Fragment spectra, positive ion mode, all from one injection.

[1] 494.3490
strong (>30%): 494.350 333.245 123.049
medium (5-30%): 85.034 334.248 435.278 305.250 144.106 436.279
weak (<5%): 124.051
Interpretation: Ion formula probably C28H48NO6+. This scan alone may not settle the call. RT = 5.7 min

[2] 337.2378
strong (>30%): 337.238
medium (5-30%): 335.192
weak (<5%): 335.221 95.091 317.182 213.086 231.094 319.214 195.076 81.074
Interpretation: Ion formula probably C20H33O4+. This scan alone may not settle the call. RT = 5.8 min

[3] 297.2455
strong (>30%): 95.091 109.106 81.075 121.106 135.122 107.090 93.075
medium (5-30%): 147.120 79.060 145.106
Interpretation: Ion formula probably C18H33O3+. Some main peaks are unassigned, so the spectrum may be mixed. RT = 5.8 min

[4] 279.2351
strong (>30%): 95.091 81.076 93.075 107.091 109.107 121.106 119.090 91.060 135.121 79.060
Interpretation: Ion formula C18H31O2+; adduct and structure open. Some main peaks are unassigned, so the spectrum may be mixed. RT = 5.8 min

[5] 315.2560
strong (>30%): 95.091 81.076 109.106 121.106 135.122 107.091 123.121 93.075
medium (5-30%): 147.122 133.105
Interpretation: C18H35O4+; most likely C18H34O4 as [M+H]+. No structure assigned. Some main peaks are unassigned, so the spectrum may be mixed. RT = 5.8 min

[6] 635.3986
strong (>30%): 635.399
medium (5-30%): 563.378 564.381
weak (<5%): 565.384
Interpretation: C30H60NaO12+; most likely C30H60O12 as [M+Na]+. No structure assigned. This ion alone may not settle the call. RT = 5.8 min

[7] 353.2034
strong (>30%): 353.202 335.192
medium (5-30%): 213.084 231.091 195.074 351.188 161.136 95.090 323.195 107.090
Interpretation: Losses from the precursor: H2O to 335.192, CH2O to 323.195. RT = 5.8 min

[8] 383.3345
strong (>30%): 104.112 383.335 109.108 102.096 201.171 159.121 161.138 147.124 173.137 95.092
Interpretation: Ion formula probably C27H43O+. RT = 5.9 min

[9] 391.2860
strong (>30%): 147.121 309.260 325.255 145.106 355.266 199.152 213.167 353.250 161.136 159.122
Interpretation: Tentatively 12-Ketolithocholic acid, CC(CCC(=O)O)C1CCC2C3CCC4CC(O)CCC4(C)C3CC(=O)C12C (C24H38O4, [M+H]+). Some main peaks are unassigned, so the spectrum may be mixed. RT = 5.9 min

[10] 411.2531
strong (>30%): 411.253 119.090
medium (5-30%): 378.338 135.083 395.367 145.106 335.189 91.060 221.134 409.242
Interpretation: Ion formula probably C24H36NaO4+. This scan alone may not settle the call. RT = 5.9 min

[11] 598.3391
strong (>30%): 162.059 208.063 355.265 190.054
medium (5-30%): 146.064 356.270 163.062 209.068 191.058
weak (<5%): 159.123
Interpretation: Candidate ion formulas, none certain: C31H52NO8S+ (score 0.09, explains 97%). RT = 6.0 min

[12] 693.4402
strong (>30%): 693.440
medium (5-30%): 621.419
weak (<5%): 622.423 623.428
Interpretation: C33H66NaO13+; most likely C33H66O13 as [M+Na]+. No structure assigned. This ion alone may not settle the call. RT = 6.1 min

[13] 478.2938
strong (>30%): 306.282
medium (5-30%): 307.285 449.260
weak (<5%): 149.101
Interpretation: [M+H]+ of C23H44NO7P; a weak lead is GP-NAE 18:2, CCCCCC=CCC=CCCCCCCCC(=O)NCCOP(=O)(O)OCC(O)CO or something close to it. RT = 6.2 min.
Peaks:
306.282 C20H36NO+
Chance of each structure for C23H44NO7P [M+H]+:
GP-NAE 18:2, CCCCCC=CCC=CCCCCCCCC(=O)NCCOP(=O)(O)OCC(O)CO 52%
something else 48%

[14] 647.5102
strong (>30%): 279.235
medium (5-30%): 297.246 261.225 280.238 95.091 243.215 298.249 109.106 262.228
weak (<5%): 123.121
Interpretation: Ion formula probably C36H71O9+. RT = 6.3 min.
Peaks:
297.246 C18H33O3+
279.235 C18H31O2+
261.225 C18H29O+

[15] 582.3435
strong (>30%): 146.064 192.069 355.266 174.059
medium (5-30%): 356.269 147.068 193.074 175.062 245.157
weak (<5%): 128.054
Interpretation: Ion formula C34H48NO7+; adduct and structure open. This scan alone may not settle the call. Some main peaks are unassigned, so the spectrum may be mixed. RT = 6.3 min

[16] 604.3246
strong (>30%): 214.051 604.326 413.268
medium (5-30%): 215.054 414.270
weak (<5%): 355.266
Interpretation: Ion formula probably C34H47NNaO7+. RT = 6.3 min.
Peaks:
604.326 C34H47NNaO7+ precursor
214.051 C12H8NO3+
Chance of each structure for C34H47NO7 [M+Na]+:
CC(CCC(=O)O)C1CCC2C3C(O)CC4CC(OC(=O)CC5C(=O)Nc6ccccc65)CCC4(C)C3CC(O)C12C (in silico) 23%
something else 77%

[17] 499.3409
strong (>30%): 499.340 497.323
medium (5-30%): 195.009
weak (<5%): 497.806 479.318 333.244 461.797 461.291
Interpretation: Ion formula probably C24H52O8P+. The call may need more than this one scan. RT = 6.3 min

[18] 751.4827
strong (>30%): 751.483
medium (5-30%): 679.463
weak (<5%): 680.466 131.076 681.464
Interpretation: Ion formula probably C36H72NaO14+. This ion alone may not settle the call. RT = 6.3 min

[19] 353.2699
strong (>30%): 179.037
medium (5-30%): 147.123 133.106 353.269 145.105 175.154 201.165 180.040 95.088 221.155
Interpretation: Ion formula probably C21H37O4+. This scan alone may not settle the call. Some main peaks are unassigned, so the spectrum may be mixed. RT = 6.4 min

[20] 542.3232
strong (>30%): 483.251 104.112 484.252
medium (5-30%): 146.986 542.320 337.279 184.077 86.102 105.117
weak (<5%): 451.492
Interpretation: A weak lead: LPC 18:2, C26H50NO7P, [M+Na]+. This scan alone may not settle the call. RT = 6.5 min.
Peaks:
542.320 C26H50NNaO7P+ precursor
483.251 C23H41NaO7P+
184.077 C12H10NO+
146.986 C4H4O4P+

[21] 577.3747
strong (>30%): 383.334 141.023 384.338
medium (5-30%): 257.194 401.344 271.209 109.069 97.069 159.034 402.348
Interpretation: C33H53O8+; most likely C33H52O8 as [M+H]+. No structure assigned. RT = 6.6 min.
Peaks:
401.344 C27H45O2+
383.334 C27H43O+
271.209 C19H27O+
257.194 C18H25O+

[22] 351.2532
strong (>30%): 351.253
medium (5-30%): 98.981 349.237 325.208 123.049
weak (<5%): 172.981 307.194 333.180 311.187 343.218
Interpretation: Ion formula probably C19H36NaO4+. This ion alone may not settle the call. RT = 6.6 min

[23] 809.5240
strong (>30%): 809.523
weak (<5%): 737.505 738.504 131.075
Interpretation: C39H78NaO15+; most likely C39H78O15 as [M+Na]+. No structure assigned. This ion alone may not settle the call. RT = 6.6 min

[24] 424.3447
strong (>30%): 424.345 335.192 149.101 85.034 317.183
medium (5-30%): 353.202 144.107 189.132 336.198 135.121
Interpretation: Ion formula probably C25H46NO4+. This scan alone may not settle the call. Some main peaks are unassigned, so the spectrum may be mixed. RT = 6.7 min

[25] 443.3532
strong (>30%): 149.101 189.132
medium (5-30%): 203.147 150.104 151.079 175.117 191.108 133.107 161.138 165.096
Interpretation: Ion formula probably C29H47O3+. This scan alone may not settle the call. Some main peaks are unassigned, so the spectrum may be mixed. RT = 6.7 min

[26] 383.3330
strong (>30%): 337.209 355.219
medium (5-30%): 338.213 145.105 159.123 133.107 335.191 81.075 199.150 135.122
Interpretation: Ion formula C27H43O+; adduct and structure open. This scan alone may not settle the call. Some main peaks are unassigned, so the spectrum may be mixed. RT = 6.7 min

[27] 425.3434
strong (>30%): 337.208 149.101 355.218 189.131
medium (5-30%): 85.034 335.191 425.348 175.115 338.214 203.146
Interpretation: Ion formula probably C29H45O2+. Some main peaks are unassigned, so the spectrum may be mixed. RT = 6.8 min

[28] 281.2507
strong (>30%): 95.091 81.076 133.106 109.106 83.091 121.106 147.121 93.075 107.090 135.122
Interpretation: Ion formula C18H33O2+; adduct and structure open. Some main peaks are unassigned, so the spectrum may be mixed. RT = 6.8 min

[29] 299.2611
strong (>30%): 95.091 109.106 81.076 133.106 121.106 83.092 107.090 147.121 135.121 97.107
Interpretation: Ion formula C18H35O3+; adduct and structure open. This scan alone may not settle the call. Some main peaks are unassigned, so the spectrum may be mixed. RT = 6.8 min

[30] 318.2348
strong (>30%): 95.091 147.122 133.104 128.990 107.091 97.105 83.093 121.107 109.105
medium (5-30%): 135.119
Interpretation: Unassigned. RT = 6.8 min

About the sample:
Species: Mus musculus
Instrument: impact
Method: LC-MS C18 positive ESI, maXis Impact
Extract: 50% methanol
Latitude and longitude as deposited: 32.84 N, 117.26 W
Health: healthy
Material: feces
Time: day 28 post-infection
Infection phase: post
Treatment: uninfected control
Tags: Chagas, fecal, Trypanosoma cruzi
Accession: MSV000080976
